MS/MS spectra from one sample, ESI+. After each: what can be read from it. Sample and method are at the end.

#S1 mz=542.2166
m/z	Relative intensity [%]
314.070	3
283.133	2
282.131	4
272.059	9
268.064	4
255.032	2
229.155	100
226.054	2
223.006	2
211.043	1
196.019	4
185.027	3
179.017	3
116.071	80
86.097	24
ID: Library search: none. Candidate ion formulas, none certain: C24H36N3O9S+ 0.11. Low-mass fragments fit 116.071 C5H10NO2+, 86.097 C5H12N+. RT = 2.2 min

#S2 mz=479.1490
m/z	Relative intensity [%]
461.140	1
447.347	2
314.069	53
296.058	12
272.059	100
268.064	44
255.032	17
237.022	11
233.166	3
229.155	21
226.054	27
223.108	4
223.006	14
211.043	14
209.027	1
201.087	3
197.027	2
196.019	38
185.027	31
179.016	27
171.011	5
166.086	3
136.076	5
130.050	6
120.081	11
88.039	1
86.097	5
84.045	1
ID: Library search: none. Candidate ion formulas, none certain: C22H27N2O8S+ 0.39. Low-mass fragments fit 130.050 C5H8NO3+, 120.081 C8H10N+, 86.097 C5H12N+. RT = 2.2 min

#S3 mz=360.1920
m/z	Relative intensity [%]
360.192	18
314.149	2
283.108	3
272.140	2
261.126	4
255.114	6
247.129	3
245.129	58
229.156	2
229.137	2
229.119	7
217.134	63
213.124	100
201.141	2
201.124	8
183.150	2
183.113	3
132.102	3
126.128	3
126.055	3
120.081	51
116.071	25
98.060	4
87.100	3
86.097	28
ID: [M+H]+ of C19H25N3O4; probably Phe-Pro-Pro, NC(Cc1ccccc1)C(=O)N1CCCC1C(=O)N1CCCC1C(=O)O or a near isomer. Likely class: Polypeptides. RT = 2.2 min.
Chance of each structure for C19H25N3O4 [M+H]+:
- Phe-Pro-Pro, NC(Cc1ccccc1)C(=O)N1CCCC1C(=O)N1CCCC1C(=O)O, p=0.73
- none of these, p=0.27
Peak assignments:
- 360.192 = precursor
- 255.114 = C15H15N2O2+ (loss of C4H11NO2)
- 245.129 = C14H17N2O2+ (loss of C5H9NO2)
- 229.119 = C10H17N2O4+ (loss of C9H9N)
- 217.134 = C13H17N2O+ (loss of C6H9NO3)
- 213.124 = C10H17N2O3+ (loss of C9H9NO)
- 201.124 = C9H17N2O3+ (loss of C10H9NO)
- 120.081 = C8H10N+
- 116.071 = C5H10NO2+
- 86.097 = C5H12N+

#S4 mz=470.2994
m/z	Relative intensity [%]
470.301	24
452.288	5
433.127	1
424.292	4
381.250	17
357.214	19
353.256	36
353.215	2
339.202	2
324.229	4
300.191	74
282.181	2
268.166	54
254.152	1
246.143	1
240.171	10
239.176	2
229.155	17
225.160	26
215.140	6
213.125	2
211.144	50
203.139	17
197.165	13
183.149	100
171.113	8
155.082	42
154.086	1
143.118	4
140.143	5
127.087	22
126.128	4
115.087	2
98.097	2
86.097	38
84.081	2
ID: Best ion formula, uncertain: C22H40N5O6+. RT = 2.3 min.
Peak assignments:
- 470.301 = precursor
- 452.288 = C22H38N5O5+ (loss of H2O)
- 424.292 = C21H38N5O4+ (loss of CH2O2)
- 381.250 = C19H33N4O4+ (loss of C3H7NO2)
- 357.214 = C16H29N4O5+ (loss of C6H11NO)
- 353.256 = C18H33N4O3+ (loss of C4H7NO3)
- 324.229 = C17H30N3O3+ (loss of C5H10N2O3)
- 300.191 = C14H26N3O4+ (loss of C8H14N2O2)
- 268.166 = C13H22N3O3+
- 240.171 = C12H22N3O2+
- 229.155 = C11H21N2O3+
- 225.160 = C12H21N2O2+
- 215.140 = C10H19N2O3+
- 211.144 = C11H19N2O2+
- 203.139 = C9H19N2O3+
- 197.165 = C11H21N2O+
- 183.149 = C10H19N2O+
- 171.113 = C8H15N2O2+
- 155.082 = C7H11N2O2+
- 143.118 = C7H15N2O+
- 140.143 = C9H18N+
- 127.087 = C6H11N2O+
- 86.097 = C5H12N+

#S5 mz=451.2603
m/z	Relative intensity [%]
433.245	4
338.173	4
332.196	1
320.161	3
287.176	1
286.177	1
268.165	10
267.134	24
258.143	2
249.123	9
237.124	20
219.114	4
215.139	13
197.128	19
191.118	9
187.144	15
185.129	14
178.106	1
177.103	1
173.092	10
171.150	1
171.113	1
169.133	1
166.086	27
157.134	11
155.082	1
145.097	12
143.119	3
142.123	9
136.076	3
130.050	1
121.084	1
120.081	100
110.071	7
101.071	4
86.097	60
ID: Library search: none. Candidate ion formulas, none certain: C27H35N2O4+ 0.21. Low-mass fragments fit 173.092 C7H13N2O3+, 157.134 C8H17N2O+, 145.097 C6H13N2O2+, 120.081 C8H10N+, 110.071 C5H8N3+, 86.097 C5H12N+. RT = 2.3 min

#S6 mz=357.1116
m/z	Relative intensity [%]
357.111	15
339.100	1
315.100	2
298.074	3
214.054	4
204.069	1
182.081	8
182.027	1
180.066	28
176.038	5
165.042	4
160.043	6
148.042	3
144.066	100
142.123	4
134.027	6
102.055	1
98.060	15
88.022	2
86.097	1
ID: Ion C15H21N2O6S+, likely [M+H]+ of C15H20N2O6S; structure open. RT = 2.3 min.
Chance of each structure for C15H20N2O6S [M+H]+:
- CCC1C(=O)N2C(C(=O)O)=C(SCCNC(=O)COC(C)=O)CC12 (in silico), p=0.10
- none of these, p=0.90
Peak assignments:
- 357.111 = precursor
- 182.081 = C9H12NO3+ (loss of C6H9NO3S)
- 180.066 = C9H10NO3+ (loss of C6H11NO3S)
- 176.038 = C6H10NO3S+ (loss of C9H11NO3)
- 160.043 = C6H10NO2S+ (loss of C9H11NO4)
- 144.066 = C6H10NO3+
- 134.027 = C4H8NO2S+
- 98.060 = C5H8NO+

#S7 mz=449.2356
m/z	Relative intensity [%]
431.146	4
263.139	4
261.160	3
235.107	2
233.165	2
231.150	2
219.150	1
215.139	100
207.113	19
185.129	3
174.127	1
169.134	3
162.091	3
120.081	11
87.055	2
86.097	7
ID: Best ion formula, uncertain: C20H34N4NaO6+. This ion alone may not settle the call. RT = 2.4 min.
Peak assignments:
- 263.139 = C14H19N2O3+ (loss of C6H15N2NaO3)
- 215.139 = C10H19N2O3+
- 207.113 = C11H15N2O2+
- 120.081 = C8H10N+
- 86.097 = C5H12N+

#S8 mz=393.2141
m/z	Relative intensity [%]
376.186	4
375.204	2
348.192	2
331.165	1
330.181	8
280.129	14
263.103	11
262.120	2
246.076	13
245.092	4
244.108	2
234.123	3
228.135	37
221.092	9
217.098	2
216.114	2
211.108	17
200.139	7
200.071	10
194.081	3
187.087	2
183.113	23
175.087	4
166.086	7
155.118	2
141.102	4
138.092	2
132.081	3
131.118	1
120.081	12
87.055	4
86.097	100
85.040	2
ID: [M+H]+ of C19H28N4O5; a weak lead is Leu-Asn-Phe, CC(C)CC(N)C(=O)NC(CC(N)=O)C(=O)NC(Cc1ccccc1)C(=O)O or something close to it. Likely class: Polypeptides. RT = 2.4 min.
Chance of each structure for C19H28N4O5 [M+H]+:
- Leu-Asn-Phe, CC(C)CC(N)C(=O)NC(CC(N)=O)C(=O)NC(Cc1ccccc1)C(=O)O, p=0.30
- Ile-Asn-Phe, CCC(C)C(N)C(=O)NC(CC(N)=O)C(=O)NC(Cc1ccccc1)C(=O)O, p=0.10
- none of these, p=0.60
Peak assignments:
- 330.181 = C18H24N3O3+ (loss of CH5NO2)
- 280.129 = C13H18N3O4+ (loss of C6H11NO)
- 263.103 = C13H15N2O4+ (loss of C6H14N2O)
- 246.076 = C13H12NO4+ (loss of C6H17N3O)
- 228.135 = C10H18N3O3+ (loss of C9H11NO2)
- 221.092 = C11H13N2O3+ (loss of C8H16N2O2)
- 211.108 = C10H15N2O3+ (loss of C9H14N2O2)
- 200.139 = C9H18N3O2+ (loss of C10H11NO3)
- 200.071 = C12H10NO2+ (loss of C7H19N3O3)
- 183.113 = C9H15N2O2+
- 166.086 = C9H12NO2+
- 120.081 = C8H10N+
- 87.055 = C3H7N2O+
- 86.097 = C5H12N+

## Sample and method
Source: Amycolatopsis
Acquired on: Q-Exactive
Study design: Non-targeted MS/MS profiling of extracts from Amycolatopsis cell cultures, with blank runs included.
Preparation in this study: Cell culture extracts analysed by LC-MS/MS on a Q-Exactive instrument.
Material: cell culture extract
Method: Q-Exactive LC-MS/MS
Project: Amycolatopsis Extracts
